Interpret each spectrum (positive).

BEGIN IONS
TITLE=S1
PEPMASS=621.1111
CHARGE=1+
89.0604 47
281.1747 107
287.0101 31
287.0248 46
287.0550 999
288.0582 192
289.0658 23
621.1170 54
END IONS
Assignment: Ion C27H25O17+, likely [M]+ of C27H25O17; structure open. Likely class: Flavonoids. Confidence 0.80. Elutes at 3.1 min.
Chance of each structure for C27H25O17 [M]+: Cyanidin 3-(3'',6''-dimalonylglucoside), O=C(O)CC(=O)OCC1OC(Oc2cc3c(O)cc(O)cc3[o+]c2-c2ccc(O)c(O)c2)C(O)C(OC(=O)CC(=O)O)C1O, p=9%; O=C(O)CC(=O)OC1OC(CO)C(Oc2cc3c(O)cc(O)cc3[o+]c2-c2ccc(O)c(O)c2)C(O)C1OC(=O)CC(=O)O, p=7%; other, p=84%
Fragment ions: 89.0604 C4H9O2+; 287.0248 C7H11O12+; 287.0550 C15H11O6+; 621.1170 C27H25O17+ (precursor)

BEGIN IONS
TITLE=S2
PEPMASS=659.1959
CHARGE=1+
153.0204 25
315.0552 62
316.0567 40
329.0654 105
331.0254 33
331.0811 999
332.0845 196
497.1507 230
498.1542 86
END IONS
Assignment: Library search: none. Candidate ion formulas, none certain: C30H36NaO15+ (score 0.19, explains 93%). Elutes at 3.2 min.

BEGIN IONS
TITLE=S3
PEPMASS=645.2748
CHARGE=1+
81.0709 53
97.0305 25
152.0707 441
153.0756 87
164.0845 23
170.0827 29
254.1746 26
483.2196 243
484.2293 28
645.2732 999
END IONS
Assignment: Best ion formula, uncertain: C28H46NaO15+. A better scan would help confirm this. Elutes at 3.2 min.

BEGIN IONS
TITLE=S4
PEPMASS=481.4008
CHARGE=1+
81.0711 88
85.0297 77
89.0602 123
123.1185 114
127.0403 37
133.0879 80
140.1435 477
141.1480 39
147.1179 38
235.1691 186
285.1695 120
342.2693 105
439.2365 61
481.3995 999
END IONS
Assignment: Likely Bis(2,2,6,6-tetramethyl-4-piperidyl)sebacate, CC1(C)CC(OC(=O)CCCCCCCCC(=O)OC2CC(C)(C)NC(C)(C)C2)CC(C)(C)N1 or a close isomer (C28H52N2O4, [M+H]+). Likely class: Fatty Acyls. Confidence 0.71. Elutes at 3.2 min.
Chance of each structure for C28H52N2O4 [M+H]+: Bis(2,2,6,6-tetramethyl-4-piperidyl)sebacate, CC1(C)CC(OC(=O)CCCCCCCCC(=O)OC2CC(C)(C)NC(C)(C)C2)CC(C)(C)N1, p=14%; CC1(C)CC(OC(=O)C(CCCCCCCC(=O)O)C2CC(C)(C)NC(C)(C)C2)CC(C)(C)N1, p=3%; other, p=83%
Fragment ions: 140.1435 C9H18N+; 147.1179 C11H15+; 235.1691 C15H23O2+; 481.3995 C28H53N2O4+ (precursor)

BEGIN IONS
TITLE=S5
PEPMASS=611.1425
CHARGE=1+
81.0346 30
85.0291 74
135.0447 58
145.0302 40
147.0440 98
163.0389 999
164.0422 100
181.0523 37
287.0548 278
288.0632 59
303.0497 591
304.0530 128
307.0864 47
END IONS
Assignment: [M+H]+ of C30H26O14; a weak lead is 6''-O-Caffeoylastragalin, O=C(C=Cc1ccc(O)c(O)c1)OCC1OC(Oc2c(-c3ccc(O)cc3)oc3cc(O)cc(O)c3c2=O)C(O)C(O)C1O or something close to it. Likely class: Flavonoids. Confidence 0.52. Elutes at 3.2 min.
Chance of each structure for C30H26O14 [M+H]+: 6''-O-Caffeoylastragalin, O=C(C=Cc1ccc(O)c(O)c1)OCC1OC(Oc2c(-c3ccc(O)cc3)oc3cc(O)cc(O)c3c2=O)C(O)C(O)C1O, p=34%; O=C(C=Cc1ccc(O)c(O)c1)OCC1OC(Oc2cc3c(O)cc(=O)cc-3oc2-c2ccc(O)c(O)c2)C(O)C(O)C1O, p=5%; other, p=61%
Fragment ions: 85.0291 C4H5O2+; 135.0447 C8H7O2+; 147.0440 C9H7O2+; 163.0389 C9H7O3+; 287.0548 C15H11O6+; 303.0497 C15H11O7+

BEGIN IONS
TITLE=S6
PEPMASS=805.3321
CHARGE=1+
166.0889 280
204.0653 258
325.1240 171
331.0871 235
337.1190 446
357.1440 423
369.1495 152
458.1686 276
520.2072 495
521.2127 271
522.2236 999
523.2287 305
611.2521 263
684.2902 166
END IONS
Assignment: Ion C41H49N4O13+, likely [M+H]+ of C41H48N4O13; structure open. A better scan would help confirm this. Confidence 0.78. Elutes at 3.2 min.
Fragment ions: 204.0653 C11H10NO3+; 337.1190 C19H17N2O4+; 357.1440 C19H21N2O5+; 369.1495 C25H21O3+; 458.1686 C23H26N2O8+•; 520.2072 C28H30N3O7+; 521.2127 C25H33N2O10+; 522.2236 C28H32N3O7+; 684.2902 C35H44N2O12+•

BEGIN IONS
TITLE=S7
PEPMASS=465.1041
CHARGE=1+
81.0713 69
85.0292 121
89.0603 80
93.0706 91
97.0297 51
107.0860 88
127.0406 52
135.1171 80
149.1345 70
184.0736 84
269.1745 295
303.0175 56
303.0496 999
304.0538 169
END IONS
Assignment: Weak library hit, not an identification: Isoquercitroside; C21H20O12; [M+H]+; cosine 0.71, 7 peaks. No confident formula. By mass alone: 135.1171 C10H15+, 107.0860 C8H11+, 93.0706 C7H9+, 89.0603 C4H9O2+, 85.0292 C4H5O2+. Elutes at 3.2 min.

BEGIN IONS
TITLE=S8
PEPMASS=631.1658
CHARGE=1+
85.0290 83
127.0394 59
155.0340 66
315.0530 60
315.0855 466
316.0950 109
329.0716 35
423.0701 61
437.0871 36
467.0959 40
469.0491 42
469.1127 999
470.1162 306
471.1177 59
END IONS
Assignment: Best ion formula, uncertain: C30H31O15+. Confidence 0.67. Elutes at 3.2 min.
Fragment ions: 85.0290 C4H5O2+; 127.0394 C6H7O3+; 155.0340 C7H7O4+; 316.0950 C17H16O6+•; 469.1127 C24H21O10+

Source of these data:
Source: Zea mays
Mass spectrometer: Q-Exactive
Run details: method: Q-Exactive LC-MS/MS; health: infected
Project: 3D-Maize I
